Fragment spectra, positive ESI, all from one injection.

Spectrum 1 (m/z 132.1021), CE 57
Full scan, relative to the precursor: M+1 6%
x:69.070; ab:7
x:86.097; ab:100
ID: C6H14NO2+; most likely C6H13NO2 as [M+H]+. No structure assigned. Eluted at 10.7 min.
Chance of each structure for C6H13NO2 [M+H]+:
Leucine, CC(C)CC(N)C(=O)O, p=0.32
Isoleucine, CCC(C)C(N)C(=O)O, p=0.10
Norleucine, CCCCC(N)C(=O)O, p=0.04
other, p=0.54
Peak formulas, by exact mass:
m/z 86.097 C5H12N+ (CH2O2 lost)
m/z 69.070 C5H9+ (CH5NO2 lost)

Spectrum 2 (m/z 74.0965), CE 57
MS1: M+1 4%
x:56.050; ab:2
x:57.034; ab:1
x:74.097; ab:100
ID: The ion is C4H12N+. Eluted at 10.6 min.

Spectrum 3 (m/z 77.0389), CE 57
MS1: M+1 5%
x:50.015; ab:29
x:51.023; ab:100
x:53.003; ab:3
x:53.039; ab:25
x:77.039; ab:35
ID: Best ion formula, uncertain: C6H5+. May be an in-source fragment. Eluted at 10.6 min.
Peak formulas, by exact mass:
m/z 77.039 C6H5+ (precursor)
m/z 51.023 C4H3+ (C2H2 lost)
m/z 50.015 C4H2+•

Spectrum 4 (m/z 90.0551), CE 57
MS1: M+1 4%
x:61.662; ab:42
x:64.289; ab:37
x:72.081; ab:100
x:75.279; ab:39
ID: The ion is C3H8NO2+. This scan alone may not settle the call. Much of the strong signal is not assigned to this ion. Eluted at 10.3 min.

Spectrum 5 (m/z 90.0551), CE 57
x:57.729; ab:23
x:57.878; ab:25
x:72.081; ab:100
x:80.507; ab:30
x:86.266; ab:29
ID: Best ion formula, uncertain: C3H8NO2+. This scan alone may not settle the call. Much of the strong signal is not assigned to this ion. Eluted at 10.6 min.

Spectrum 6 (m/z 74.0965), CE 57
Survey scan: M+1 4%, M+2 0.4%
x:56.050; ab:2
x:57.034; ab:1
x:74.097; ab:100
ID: The ion is C4H12N+. Eluted at 10.5 min.

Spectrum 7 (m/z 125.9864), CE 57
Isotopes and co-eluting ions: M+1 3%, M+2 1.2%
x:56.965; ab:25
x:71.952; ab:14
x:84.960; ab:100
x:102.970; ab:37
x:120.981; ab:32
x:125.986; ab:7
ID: Likely calcium adduct ion: CaC3H4NO2+. Eluted at 10.6 min.

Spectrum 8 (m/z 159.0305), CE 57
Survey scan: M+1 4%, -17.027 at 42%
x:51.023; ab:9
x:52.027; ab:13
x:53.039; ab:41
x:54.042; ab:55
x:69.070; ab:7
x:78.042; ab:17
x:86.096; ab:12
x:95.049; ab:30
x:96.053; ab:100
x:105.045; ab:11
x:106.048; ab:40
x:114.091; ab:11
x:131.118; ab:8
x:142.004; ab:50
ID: The ion is C6H8NO2S+. The selected precursor is its M+1 isotope peak. Eluted at 10.4 min.

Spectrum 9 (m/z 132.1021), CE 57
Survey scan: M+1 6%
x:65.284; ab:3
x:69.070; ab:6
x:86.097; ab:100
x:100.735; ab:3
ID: C6H14NO2+; most likely C6H13NO2 as [M+H]+. No structure assigned. Likely class: Carboxylic acids and derivatives. Eluted at 10.5 min.
Chance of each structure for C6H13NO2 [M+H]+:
Leucine, CC(C)CC(N)C(=O)O, p=0.32
Isoleucine, CCC(C)C(N)C(=O)O, p=0.10
Norleucine, CCCCC(N)C(=O)O, p=0.04
other, p=0.54
Peak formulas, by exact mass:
m/z 86.097 C5H12N+ (CH2O2 lost)
m/z 69.070 C5H9+ (CH5NO2 lost)

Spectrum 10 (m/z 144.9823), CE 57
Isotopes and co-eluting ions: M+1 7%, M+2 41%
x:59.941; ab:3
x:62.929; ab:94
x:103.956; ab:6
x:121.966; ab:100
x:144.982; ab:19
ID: Reads as inorganic or metal-containing ion. Eluted at 10.3 min.

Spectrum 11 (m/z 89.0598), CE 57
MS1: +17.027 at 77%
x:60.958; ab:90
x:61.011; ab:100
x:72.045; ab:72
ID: The ion is C4H9O2+. This scan alone may not settle the call. Much of the strong signal is not assigned to this ion. Eluted at 10.4 min.

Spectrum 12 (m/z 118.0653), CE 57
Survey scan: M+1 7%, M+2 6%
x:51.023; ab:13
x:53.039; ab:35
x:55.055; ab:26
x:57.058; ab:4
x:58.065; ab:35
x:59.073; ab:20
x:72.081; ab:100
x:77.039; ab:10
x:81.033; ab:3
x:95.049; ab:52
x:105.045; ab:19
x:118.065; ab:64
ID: The ion is C8H8N+. Eluted at 10.7 min.

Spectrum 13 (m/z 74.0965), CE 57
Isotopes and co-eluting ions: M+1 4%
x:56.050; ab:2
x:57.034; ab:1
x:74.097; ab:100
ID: The ion is C4H12N+. Eluted at 10.3 min.

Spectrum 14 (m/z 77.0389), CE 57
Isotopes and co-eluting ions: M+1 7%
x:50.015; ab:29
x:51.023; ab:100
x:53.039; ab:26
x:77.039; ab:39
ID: The ion is C6H5+. May be an in-source fragment. Eluted at 10.7 min.
Peak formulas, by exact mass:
m/z 77.039 C6H5+ (precursor)
m/z 51.023 C4H3+ (C2H2 lost)
m/z 50.015 C4H2+•

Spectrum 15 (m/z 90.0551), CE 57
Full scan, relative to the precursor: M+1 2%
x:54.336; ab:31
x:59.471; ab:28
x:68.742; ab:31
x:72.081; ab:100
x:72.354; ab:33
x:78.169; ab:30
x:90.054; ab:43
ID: The ion is C3H8NO2+. This scan alone may not settle the call. Much of the strong signal is not assigned to this ion. Eluted at 10.3 min.

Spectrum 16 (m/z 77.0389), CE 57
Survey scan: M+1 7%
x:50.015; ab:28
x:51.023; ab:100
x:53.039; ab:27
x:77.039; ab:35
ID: The ion is C6H5+. May be an in-source fragment. Eluted at 10.4 min.
Peak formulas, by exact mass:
m/z 77.039 C6H5+ (precursor)
m/z 51.023 C4H3+ (C2H2 lost)
m/z 50.015 C4H2+•

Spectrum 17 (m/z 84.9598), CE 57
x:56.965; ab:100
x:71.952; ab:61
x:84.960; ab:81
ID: Reads as inorganic or metal-containing ion. This scan alone may not settle the call. Eluted at 10.7 min.

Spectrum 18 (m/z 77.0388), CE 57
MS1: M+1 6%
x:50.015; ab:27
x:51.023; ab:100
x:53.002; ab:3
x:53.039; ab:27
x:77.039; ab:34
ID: The ion is C6H5+. May be an in-source fragment. Eluted at 10.3 min.
Peak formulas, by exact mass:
m/z 77.039 C6H5+ (precursor)
m/z 51.023 C4H3+ (C2H2 lost)
m/z 50.015 C4H2+•

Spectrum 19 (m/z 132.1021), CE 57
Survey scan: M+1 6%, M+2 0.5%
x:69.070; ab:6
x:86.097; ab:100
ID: Tentatively Isoleucine, CCC(C)C(N)C(=O)O or a related isomer (C6H13NO2, [M+H]+). Eluted at 10.3 min.
Chance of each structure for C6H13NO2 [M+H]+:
Isoleucine, CCC(C)C(N)C(=O)O, p=0.53
Leucine, CC(C)CC(N)C(=O)O, p=0.09
Norleucine, CCCCC(N)C(=O)O, p=0.03
other, p=0.35
Peak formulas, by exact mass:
m/z 86.097 C5H12N+ (CH2O2 lost)
m/z 69.070 C5H9+ (CH5NO2 lost)

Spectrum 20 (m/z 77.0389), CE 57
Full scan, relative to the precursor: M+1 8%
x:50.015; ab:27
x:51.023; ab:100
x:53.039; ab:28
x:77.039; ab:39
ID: Best ion formula, uncertain: C6H5+. May be an in-source fragment. Eluted at 10.5 min.
Peak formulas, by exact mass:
m/z 77.039 C6H5+ (precursor)
m/z 51.023 C4H3+ (C2H2 lost)
m/z 50.015 C4H2+•

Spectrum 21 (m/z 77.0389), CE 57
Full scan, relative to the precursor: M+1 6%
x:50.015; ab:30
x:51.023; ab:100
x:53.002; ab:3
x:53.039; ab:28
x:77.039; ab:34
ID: Best ion formula, uncertain: C6H5+. May be an in-source fragment. Eluted at 10.5 min.
Peak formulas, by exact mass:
m/z 77.039 C6H5+ (precursor)
m/z 51.023 C4H3+ (C2H2 lost)
m/z 50.015 C4H2+•

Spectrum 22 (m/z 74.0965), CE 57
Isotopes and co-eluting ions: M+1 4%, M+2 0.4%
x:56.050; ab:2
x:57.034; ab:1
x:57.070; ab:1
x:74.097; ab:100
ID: Best ion formula, uncertain: C4H12N+. Eluted at 10.4 min.

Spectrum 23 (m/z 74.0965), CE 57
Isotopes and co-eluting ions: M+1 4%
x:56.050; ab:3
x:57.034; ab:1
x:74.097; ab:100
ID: The ion is C4H12N+. Eluted at 10.5 min.

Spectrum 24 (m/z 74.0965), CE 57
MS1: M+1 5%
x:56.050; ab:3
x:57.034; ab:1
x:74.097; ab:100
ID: The ion is C4H12N+. Eluted at 10.7 min.

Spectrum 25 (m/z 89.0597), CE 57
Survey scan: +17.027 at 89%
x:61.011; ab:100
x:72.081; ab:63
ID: The ion is C4H9O2+. This scan alone may not settle the call. Much of the strong signal is not assigned to this ion. Eluted at 10.3 min.

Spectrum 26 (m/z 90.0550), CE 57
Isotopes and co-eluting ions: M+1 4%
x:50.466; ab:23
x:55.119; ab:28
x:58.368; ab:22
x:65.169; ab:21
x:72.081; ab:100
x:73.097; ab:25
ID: Best ion formula, uncertain: C3H8NO2+. Much of the strong signal is not assigned to this ion. Eluted at 10.5 min.

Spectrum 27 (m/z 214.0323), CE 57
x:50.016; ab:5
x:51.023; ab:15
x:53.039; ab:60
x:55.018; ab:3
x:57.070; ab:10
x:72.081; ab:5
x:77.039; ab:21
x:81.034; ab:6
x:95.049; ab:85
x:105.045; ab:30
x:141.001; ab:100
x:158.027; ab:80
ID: Unassigned. The spectrum may be mixed. Eluted at 10.2 min.

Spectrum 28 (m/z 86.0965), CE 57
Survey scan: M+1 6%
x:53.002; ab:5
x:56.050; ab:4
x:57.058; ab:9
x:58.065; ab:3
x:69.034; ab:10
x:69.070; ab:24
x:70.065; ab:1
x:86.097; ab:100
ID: C5H12N+; most likely C5H11N as [M+H]+. No structure assigned. Eluted at 10.6 min.
Chance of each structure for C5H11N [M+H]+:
pentan-2-imine, CCCC(C)=N, p=0.07
Piperidine, C1CCNCC1, p=0.07
other, p=0.86
Peak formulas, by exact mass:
m/z 86.097 C5H12N+ (precursor)
m/z 70.065 C4H8N+ (CH4 lost)
m/z 69.070 C5H9+ (NH3 lost)
m/z 58.065 C3H8N+ (C2H4 lost)
m/z 56.050 C3H6N+ (C2H6 lost)

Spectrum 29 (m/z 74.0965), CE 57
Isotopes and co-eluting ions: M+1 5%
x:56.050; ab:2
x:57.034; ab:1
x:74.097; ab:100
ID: The ion is C4H12N+. Eluted at 10.2 min.

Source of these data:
Study organism: Eggerthella lenta
Acquired on: Thermo Q Exactive HF hybrid Orbitrap
Run details: material: Bacterial culture supernatant; time point: TP3; time: 44
Dataset: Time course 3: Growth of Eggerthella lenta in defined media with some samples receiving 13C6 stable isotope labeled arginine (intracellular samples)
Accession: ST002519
